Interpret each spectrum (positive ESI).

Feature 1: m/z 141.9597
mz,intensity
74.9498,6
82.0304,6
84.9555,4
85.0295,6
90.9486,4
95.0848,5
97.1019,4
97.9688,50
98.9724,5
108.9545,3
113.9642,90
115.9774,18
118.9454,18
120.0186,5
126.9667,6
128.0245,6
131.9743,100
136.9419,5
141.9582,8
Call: Likely inorganic or metal-containing ion. Retention time: 726 s.

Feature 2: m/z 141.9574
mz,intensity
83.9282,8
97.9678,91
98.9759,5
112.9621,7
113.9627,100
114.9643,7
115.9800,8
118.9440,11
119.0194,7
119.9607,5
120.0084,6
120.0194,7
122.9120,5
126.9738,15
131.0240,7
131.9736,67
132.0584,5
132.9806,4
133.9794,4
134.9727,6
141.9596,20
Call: Likely inorganic or metal-containing ion. Retention time: 730 s.

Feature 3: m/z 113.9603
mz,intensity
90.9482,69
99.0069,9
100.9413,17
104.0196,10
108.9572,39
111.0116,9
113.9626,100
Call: Likely inorganic or metal-containing ion. Retention time: 730 s.

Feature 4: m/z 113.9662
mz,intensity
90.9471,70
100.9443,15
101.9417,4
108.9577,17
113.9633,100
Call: Likely inorganic or metal-containing ion. A better scan would help confirm this. Retention time: 734 s.

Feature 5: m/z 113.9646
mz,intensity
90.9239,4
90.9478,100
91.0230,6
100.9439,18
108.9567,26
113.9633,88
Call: Likely iron adduct ion: FeC2H4NO+. Retention time: 736 s.

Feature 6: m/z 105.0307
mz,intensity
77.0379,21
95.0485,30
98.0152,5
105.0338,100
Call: Ion formula probably C7H5O+. Retention time: 744 s.

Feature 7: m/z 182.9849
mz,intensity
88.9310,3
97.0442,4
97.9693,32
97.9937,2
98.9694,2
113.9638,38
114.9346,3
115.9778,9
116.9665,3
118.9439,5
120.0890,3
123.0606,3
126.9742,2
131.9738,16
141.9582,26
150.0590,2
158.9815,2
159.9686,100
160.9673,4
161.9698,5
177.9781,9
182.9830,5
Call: Likely inorganic or metal-containing ion. Retention time: 751 s.

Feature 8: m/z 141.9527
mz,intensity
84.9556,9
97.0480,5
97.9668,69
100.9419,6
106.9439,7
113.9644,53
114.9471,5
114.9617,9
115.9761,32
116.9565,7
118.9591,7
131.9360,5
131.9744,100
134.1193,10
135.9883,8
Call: Likely inorganic or metal-containing ion. Retention time: 757 s.

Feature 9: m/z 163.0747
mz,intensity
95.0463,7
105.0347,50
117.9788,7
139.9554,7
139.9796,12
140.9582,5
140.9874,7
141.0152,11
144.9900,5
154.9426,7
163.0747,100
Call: Ion formula C10H11O2+; adduct and structure open. A better scan would help confirm this. Retention time: 766 s.

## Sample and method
Organism or sample type: Homo sapiens
Instrument: maXis
Material: feces
Title: Danone fermentation study
